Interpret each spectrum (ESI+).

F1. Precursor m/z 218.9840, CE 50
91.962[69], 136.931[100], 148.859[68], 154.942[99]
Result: Reads as inorganic or metal-containing ion. RT 13.5 min.

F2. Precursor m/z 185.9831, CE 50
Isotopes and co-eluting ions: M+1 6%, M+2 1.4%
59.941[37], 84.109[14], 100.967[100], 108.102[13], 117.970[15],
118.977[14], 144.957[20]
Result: Reads as inorganic or metal-containing ion. RT 13.5 min.

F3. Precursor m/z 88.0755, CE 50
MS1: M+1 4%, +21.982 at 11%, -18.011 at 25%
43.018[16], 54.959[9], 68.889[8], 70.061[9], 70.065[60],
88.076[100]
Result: Likely formula C4H9NO ([M+H]+, ion C4H10NO+). RT 13.5 min.
Chance of each structure for C4H9NO [M+H]+: 2-(1-Aziridinyl)ethanol, OCCN1CC1, p=0.17; 3-aminobut-3-en-2-ol, C=C(N)C(C)O, p=0.06; (1-methylaziridin-2-yl)methanol, CN1CC1CO, p=0.05; none of these, p=0.72
Assigned peaks: 88.076 = C4H10NO+ precursor; 70.065 = C4H8N+ loss of H2O; 43.018 = C2H3O+ loss of C2H7N

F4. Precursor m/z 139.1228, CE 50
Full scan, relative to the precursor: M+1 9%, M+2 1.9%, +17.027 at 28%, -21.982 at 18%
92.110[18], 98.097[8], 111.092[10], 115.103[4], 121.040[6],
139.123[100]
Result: Composition C8H15N2+; not identified further. RT 13.5 min.

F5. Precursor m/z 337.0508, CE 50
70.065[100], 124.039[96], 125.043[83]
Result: [M+H]+ of C11H14NO9P, probably nicotinate mononucleotide, O=C([O-])c1ccc[n+](C2OC(COP(=O)(O)O)C(O)C2O)c1. What was isolated is the M+1 isotope of that ion. The spectrum may be mixed. RT 13.5 min.

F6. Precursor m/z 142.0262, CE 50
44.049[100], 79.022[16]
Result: Composition C2H9NO4P+; not identified further. This scan alone may not settle the call. The spectrum may be mixed. RT 13.5 min.
Chance of each structure for C2H8NO4P [M+H]+: Ethanolamine phosphate, NCCOP(=O)(O)O, p=0.27; none of these, p=0.73
Assigned peaks: 44.049 = C2H6N+ loss of H3PO4

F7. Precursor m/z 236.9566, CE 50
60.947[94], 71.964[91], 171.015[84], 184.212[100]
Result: Reads as inorganic or metal-containing ion. This scan alone may not settle the call. RT 13.5 min.

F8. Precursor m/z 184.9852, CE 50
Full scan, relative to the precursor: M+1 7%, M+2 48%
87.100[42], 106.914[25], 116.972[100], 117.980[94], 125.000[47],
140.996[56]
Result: Reads as inorganic or metal-containing ion. This scan alone may not settle the call. RT 13.5 min.

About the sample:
Acquired on: Thermo Orbitrap Exploris 240
Run type: pooled QC
Sample: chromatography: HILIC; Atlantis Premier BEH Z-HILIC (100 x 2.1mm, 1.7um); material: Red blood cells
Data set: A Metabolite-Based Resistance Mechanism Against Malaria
